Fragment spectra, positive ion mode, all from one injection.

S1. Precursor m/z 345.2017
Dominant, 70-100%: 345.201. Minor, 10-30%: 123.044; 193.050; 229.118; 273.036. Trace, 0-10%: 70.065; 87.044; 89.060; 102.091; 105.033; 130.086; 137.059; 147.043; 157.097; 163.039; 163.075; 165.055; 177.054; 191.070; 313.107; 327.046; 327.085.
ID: Fragments with one fitting formula: 157.097 C7H13N2O2+, 130.086 C6H12NO2+, 123.044 C7H7O2+, 102.091 C5H12NO+, 89.060 C4H9O2+, 87.044 C4H7O2+, 70.065 C4H8N+. Commonly read as 70.065 (proline immonium), though other structures fit. Observed at 39 s.

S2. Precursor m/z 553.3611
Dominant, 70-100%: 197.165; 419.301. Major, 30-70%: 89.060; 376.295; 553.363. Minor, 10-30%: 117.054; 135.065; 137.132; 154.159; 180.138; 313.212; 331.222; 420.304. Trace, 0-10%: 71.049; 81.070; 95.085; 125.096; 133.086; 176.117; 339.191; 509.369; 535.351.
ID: Fragments with one fitting formula: 154.159 C10H20N+, 137.132 C10H17+, 135.065 C5H11O4+, 133.086 C6H13O3+, 125.096 C8H13O+, 117.054 C5H9O3+, 95.085 C7H11+, 89.060 C4H9O2+, 81.070 C6H9+, 71.049 C4H7O+. Commonly read as 89.060 (polyethylene glycol unit), though other structures fit. Observed at 310 s.

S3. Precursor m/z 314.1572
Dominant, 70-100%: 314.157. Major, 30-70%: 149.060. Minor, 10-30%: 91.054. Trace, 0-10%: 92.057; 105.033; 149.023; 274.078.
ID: Ion formula probably C13H25NNaO6+. This ion alone may not settle the call. Observed at 135 s.
Peaks: 314.157 C13H25NNaO6+ precursor; 149.060 C9H9O2+; 149.023 C8H5O3+; 105.033 C7H5O+; 91.054 C7H7+

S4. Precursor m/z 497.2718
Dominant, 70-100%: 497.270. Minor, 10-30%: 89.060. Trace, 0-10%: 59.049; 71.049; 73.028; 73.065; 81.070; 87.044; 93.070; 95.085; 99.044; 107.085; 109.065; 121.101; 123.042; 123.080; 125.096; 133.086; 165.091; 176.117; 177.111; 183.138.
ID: Fragments with one fitting formula: 133.086 C6H13O3+, 125.096 C8H13O+, 123.080 C8H11O+, 121.101 C9H13+, 109.065 C7H9O+, 107.085 C8H11+, 99.044 C5H7O2+, 95.085 C7H11+, 93.070 C7H9+, 89.060 C4H9O2+, 87.044 C4H7O2+, 81.070 C6H9+, 73.065 C4H9O+, 73.028 C3H5O2+, 71.049 C4H7O+, 59.049 C3H7O+. Commonly read as 133.086 (polyethylene glycol unit), 89.060 (polyethylene glycol unit), though other structures fit. Ranked ion formulas (unconfirmed): C24H42NaO9+ (score 0.28, explains 100%). Observed at 287 s.

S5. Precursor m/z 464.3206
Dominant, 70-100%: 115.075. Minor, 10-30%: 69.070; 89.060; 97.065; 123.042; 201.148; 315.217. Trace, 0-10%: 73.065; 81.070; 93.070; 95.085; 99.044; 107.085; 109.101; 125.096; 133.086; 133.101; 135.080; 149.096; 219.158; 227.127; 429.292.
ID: Ranked ion formulas (unconfirmed): C23H46NO8+ (score 0.53, explains 87%). If right, neutral C23H42O8, [M+NH4]+. Assuming C23H46NO8+: peaks explained: 315.217 C17H31O5+, 227.127 C12H19O4+, 219.158 C11H23O4+, 201.148 C11H21O3+, 149.096 C10H13O+, 135.080 C9H11O+, 133.101 C10H13+, 133.086 C6H13O3+, 125.096 C8H13O+, 115.075 C6H11O2+, 109.101 C8H13+, 107.085 C8H11+, 99.044 C5H7O2+, 97.065 C6H9O+, 95.085 C7H11+, 93.070 C7H9+, 89.060 C4H9O2+, 81.070 C6H9+, 73.065 C4H9O+, 69.070 C5H9+. Observed at 330 s.

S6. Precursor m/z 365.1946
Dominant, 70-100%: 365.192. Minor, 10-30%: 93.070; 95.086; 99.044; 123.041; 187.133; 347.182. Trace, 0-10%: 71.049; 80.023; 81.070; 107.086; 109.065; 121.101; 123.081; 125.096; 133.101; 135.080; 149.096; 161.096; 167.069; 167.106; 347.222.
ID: Ion formula probably C18H30NaO6+. A better scan would help confirm this. Observed at 317 s.
Peaks: 365.192 C18H30NaO6+ precursor; 347.182 C18H28NaO5+; 187.133 C10H19O3+; 167.106 C10H15O2+; 167.069 C9H11O3+; 161.096 C11H13O+; 149.096 C10H13O+; 135.080 C9H11O+; 133.101 C10H13+; 125.096 C8H13O+; 123.081 C8H11O+; 123.041 C5H8NaO2+; 121.101 C9H13+; 109.065 C7H9O+; 107.086 C8H11+; 99.044 C5H7O2+; 95.086 C7H11+; 93.070 C7H9+; 81.070 C6H9+; 71.049 C4H7O+

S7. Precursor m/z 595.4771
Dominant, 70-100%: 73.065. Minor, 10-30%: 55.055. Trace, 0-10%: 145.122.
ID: Ion formula probably C32H67O9+. Class: Organooxygen compounds. Observed at 356 s.
Peaks: 145.122 C8H17O2+; 73.065 C4H9O+; 55.055 C4H7+
Ranked candidates for C32H66O9 [M+H]+: OCCCCOCCCCOCCCCOCCCCOCCCCOCCCCOCCCCOCCCCO: 0.34; CCC(O)COC(CC)COC(CC)COC(CC)COC(CC)COC(CC)COC(CC)COC(CC)CO: 0.04; other: 0.62

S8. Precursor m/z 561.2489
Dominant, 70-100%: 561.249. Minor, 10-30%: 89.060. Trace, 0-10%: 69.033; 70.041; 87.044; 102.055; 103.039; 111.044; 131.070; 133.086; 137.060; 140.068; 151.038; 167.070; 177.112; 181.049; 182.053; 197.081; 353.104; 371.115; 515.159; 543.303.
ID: Fragments with one fitting formula: 167.070 C9H11O3+, 151.038 C8H7O3+, 137.060 C8H9O2+, 133.086 C6H13O3+, 131.070 C6H11O3+, 111.044 C6H7O2+, 103.039 C4H7O3+, 102.055 C4H8NO2+, 89.060 C4H9O2+, 87.044 C4H7O2+, 69.033 C4H5O+. Commonly read as 133.086 (polyethylene glycol unit), 89.060 (polyethylene glycol unit), though other structures fit. Observed at 191 s.

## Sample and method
Source given for the study: built environment
Instrument: Q Exactive
Preparation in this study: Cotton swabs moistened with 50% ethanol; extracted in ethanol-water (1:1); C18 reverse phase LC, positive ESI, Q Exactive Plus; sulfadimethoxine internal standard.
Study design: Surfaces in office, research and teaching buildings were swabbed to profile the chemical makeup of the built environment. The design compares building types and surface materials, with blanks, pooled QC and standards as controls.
This injection: extract: 50% ethanol; method: C18 positive ESI Q Exactive Plus; surface location: couch_Rarmrest; setting: office building; material: wood surface swab
Study: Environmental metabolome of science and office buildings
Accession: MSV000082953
